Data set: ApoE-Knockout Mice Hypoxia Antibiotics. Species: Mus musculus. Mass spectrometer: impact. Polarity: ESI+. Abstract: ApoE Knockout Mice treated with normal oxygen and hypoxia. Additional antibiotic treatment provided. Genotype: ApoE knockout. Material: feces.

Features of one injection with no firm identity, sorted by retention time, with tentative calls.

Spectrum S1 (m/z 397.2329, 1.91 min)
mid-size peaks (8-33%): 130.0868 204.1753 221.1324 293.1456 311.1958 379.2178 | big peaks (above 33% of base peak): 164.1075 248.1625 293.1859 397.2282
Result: Low-mass fragments fit 164.1075 C10H14NO+, 130.0868 C6H12NO2+. Formula candidates: C20H33N2O6+ 0.12.

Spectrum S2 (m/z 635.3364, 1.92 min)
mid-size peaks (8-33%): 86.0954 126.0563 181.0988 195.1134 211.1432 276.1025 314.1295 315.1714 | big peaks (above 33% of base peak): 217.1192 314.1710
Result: Tentative composition C30H47N6O9+. This scan alone may not settle the call.
Assigned peaks: m/z 314.1710 C14H24N3O5+; m/z 276.1025 C18H14NO2+; m/z 195.1134 C10H15N2O2+

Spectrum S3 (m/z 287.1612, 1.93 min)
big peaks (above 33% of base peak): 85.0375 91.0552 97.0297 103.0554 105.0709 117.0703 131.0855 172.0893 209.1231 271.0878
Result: Low-mass fragments fit 131.0855 C10H11+, 117.0703 C9H9+, 105.0709 C8H9+, 91.0552 C7H7+. Often a marker: 91.0552 (benzyl or tropylium); isomers are possible.
